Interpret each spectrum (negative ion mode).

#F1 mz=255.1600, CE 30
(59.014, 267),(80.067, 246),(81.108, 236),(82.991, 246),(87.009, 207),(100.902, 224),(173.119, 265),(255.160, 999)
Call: Ion formula C14H23O4-; adduct and structure open. A better scan would help confirm this. The spectrum may be mixed. It comes off at 0.8 min.

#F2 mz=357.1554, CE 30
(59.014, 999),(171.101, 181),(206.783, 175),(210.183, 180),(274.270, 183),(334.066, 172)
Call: Ion formula C17H25O8-; adduct and structure open. A better scan would help confirm this. The spectrum may be mixed. It comes off at 0.8 min.
Fragment ions: 59.014 C2H3O2-

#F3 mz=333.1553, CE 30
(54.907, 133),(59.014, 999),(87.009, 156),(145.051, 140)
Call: Ion formula probably C15H25O8-. The spectrum may be mixed. It comes off at 0.8 min.
Fragment ions: 59.014 C2H3O2-; 87.009 C3H3O3-; 145.051 C6H9O4- loss of C9H16O4

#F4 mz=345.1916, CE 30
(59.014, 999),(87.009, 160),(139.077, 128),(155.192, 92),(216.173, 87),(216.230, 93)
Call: No confident match or formula. The spectrum may be mixed. It comes off at 0.8 min.

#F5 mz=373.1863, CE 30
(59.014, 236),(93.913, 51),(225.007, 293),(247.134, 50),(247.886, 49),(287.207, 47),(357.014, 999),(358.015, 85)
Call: Ion formula probably C18H29O8-. A better scan would help confirm this. Much of the strong signal is not assigned to this ion. The spectrum may be mixed. It comes off at 0.8 min.

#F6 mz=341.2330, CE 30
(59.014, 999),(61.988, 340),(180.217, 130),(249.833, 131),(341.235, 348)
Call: Ion formula probably C19H33O5-. The spectrum may be mixed. It comes off at 0.8 min.
Fragment ions: 59.014 C2H3O2-; 341.235 C19H33O5- precursor

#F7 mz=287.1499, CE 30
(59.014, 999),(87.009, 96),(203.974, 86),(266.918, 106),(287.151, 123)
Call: Ion formula C14H23O6-; adduct and structure open. A better scan would help confirm this. The spectrum may be mixed. It comes off at 0.8 min.
Fragment ions: 59.014 C2H3O2-; 87.009 C3H3O3-; 287.151 C14H23O6- precursor

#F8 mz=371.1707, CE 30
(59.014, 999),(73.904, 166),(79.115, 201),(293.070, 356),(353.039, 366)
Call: Ion formula probably C18H27O8-. Much of the strong signal is not assigned to this ion. The spectrum may be mixed. It comes off at 0.8 min.

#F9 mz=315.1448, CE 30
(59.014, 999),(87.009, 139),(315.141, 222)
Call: Ion formula probably C15H23O7-. The spectrum may be mixed. It comes off at 0.8 min.
Fragment ions: 59.014 C2H3O2-; 87.009 C3H3O3-; 315.141 C15H23O7- precursor

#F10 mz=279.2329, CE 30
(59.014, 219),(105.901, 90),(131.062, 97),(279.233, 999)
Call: Ion formula probably C18H31O2-. A better scan would help confirm this. The spectrum may be mixed. It comes off at 0.8 min.
Fragment ions: 59.014 C2H3O2-; 279.233 C18H31O2- precursor

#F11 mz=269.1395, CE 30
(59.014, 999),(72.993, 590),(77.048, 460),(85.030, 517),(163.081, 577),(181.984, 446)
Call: Ion formula C14H21O5-; adduct and structure open. A better scan would help confirm this. The spectrum may be mixed. It comes off at 0.8 min.
Fragment ions: 59.014 C2H3O2-; 72.993 C2HO3- loss of C12H20O2; 85.030 C4H5O2- loss of C10H16O3

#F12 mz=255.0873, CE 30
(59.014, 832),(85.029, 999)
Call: Ion formula probably C12H15O6-. A better scan would help confirm this. The spectrum may be mixed. It comes off at 0.8 min.
Fragment ions: 59.014 C2H3O2- loss of C10H12O4; 85.029 C4H5O2- loss of C8H10O4

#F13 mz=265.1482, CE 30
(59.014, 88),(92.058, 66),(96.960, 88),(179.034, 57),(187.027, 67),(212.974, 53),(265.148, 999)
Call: Ion formula C12H25O4S-; adduct and structure open. A better scan would help confirm this. The spectrum may be mixed. It comes off at 0.8 min.

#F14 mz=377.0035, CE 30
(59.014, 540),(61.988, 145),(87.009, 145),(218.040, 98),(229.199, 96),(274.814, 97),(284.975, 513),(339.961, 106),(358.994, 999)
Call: Losses from the precursor: H2O to 358.994. Formula candidates: C15H9ClF3O6- 0.25. The spectrum may be mixed. It comes off at 0.8 min.

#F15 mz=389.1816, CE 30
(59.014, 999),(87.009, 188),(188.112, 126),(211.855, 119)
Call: Ion formula probably C18H29O9-. The spectrum may be mixed. It comes off at 0.8 min.
Fragment ions: 59.014 C2H3O2-; 87.009 C3H3O3-

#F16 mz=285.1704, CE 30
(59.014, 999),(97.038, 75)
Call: Ion formula C15H25O5-; adduct and structure open. A better scan would help confirm this. The spectrum may be mixed. It comes off at 0.8 min.
Fragment ions: 59.014 C2H3O2-

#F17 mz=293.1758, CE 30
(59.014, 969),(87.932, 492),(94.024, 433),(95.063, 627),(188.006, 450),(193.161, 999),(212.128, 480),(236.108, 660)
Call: Ion formula C17H25O4-; adduct and structure open. A better scan would help confirm this. The spectrum may be mixed. It comes off at 0.9 min.

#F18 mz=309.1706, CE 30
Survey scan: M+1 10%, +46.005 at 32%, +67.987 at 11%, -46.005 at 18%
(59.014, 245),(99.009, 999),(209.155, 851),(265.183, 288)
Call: Ion formula probably C17H25O5-. It comes off at 0.9 min.
Fragment ions: 59.014 C2H3O2-; 99.009 C4H3O3-; 209.155 C13H21O2- loss of C4H4O3

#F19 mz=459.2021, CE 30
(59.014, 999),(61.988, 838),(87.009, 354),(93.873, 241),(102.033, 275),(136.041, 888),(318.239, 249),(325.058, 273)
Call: Ion formula probably C25H31O8-. A better scan would help confirm this. Much of the strong signal is not assigned to this ion. The spectrum may be mixed. It comes off at 0.9 min.

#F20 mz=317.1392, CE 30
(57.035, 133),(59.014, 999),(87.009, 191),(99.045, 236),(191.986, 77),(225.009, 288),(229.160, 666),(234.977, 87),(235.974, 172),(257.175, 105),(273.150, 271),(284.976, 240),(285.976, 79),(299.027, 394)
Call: Ion formula probably C18H21O5-. A better scan would help confirm this. The spectrum may be mixed. It comes off at 0.9 min.
Fragment ions: 57.035 C3H5O-; 59.014 C2H3O2-; 87.009 C3H3O3-; 99.045 C5H7O2-; 229.160 C16H21O- loss of C2O4; 273.150 C17H21O3- loss of CO2

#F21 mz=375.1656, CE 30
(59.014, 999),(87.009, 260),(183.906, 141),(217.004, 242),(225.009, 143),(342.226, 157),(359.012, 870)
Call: Ion formula probably C17H27O9-. Much of the strong signal is not assigned to this ion. The spectrum may be mixed. It comes off at 0.9 min.

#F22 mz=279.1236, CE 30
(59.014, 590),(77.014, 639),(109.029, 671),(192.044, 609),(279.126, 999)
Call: Ion formula probably C15H19O5-. The spectrum may be mixed. It comes off at 0.9 min.
Fragment ions: 59.014 C2H3O2-; 109.029 C6H5O2- loss of C9H14O3; 279.126 C15H19O5- precursor

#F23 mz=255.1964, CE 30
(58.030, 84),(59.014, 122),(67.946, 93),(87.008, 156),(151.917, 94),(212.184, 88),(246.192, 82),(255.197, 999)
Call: Ion formula probably C15H27O3-. The spectrum may be mixed. It comes off at 0.9 min.

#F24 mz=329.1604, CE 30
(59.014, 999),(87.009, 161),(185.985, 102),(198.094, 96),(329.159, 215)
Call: Ion formula probably C16H25O7-. A better scan would help confirm this. The spectrum may be mixed. It comes off at 0.9 min.
Fragment ions: 59.014 C2H3O2-; 87.009 C3H3O3-; 329.159 C16H25O7- precursor

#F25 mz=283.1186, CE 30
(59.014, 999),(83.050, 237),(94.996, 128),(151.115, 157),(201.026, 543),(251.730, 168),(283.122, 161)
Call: Ion formula probably C14H19O6-. A better scan would help confirm this. The spectrum may be mixed. It comes off at 0.9 min.
Fragment ions: 59.014 C2H3O2-; 83.050 C5H7O-; 283.122 C14H19O6- precursor

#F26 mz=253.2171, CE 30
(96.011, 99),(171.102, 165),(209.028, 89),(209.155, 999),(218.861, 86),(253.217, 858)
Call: C16H29O2-; most likely C16H30O2 as [M-H]-. No structure assigned. The spectrum may be mixed. It comes off at 0.9 min.
Fragment ions: 209.155 C13H21O2- loss of C3H8; 253.217 C16H29O2- precursor

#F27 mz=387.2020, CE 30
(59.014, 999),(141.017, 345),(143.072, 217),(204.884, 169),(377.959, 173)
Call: Ion formula probably C19H31O8-. The spectrum may be mixed. It comes off at 0.9 min.
Fragment ions: 59.014 C2H3O2-

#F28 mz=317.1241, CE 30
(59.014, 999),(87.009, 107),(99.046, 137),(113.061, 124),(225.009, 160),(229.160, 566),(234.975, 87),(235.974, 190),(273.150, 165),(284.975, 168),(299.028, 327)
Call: Ion formula probably C14H21O8-. A better scan would help confirm this. Much of the strong signal is not assigned to this ion. The spectrum may be mixed. It comes off at 0.9 min.

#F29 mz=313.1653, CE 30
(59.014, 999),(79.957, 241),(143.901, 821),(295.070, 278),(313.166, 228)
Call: Ion formula probably C16H25O6-. A better scan would help confirm this. The spectrum may be mixed. It comes off at 0.9 min.

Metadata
Sample origin: Caenorhabditis elegans
Acquired on: Thermo Orbitrap ID-X Tribrid
Preparation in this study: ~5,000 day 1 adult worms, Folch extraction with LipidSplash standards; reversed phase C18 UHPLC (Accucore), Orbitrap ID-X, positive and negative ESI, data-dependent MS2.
Genotype: osm-8(dr170) mutant
Medium: NGM plates with OP50, 51 mM NaCl
Method: negative mode lipidomics, C18
Material: whole worms (day 1 adults)
Time: day 1 adult
Title: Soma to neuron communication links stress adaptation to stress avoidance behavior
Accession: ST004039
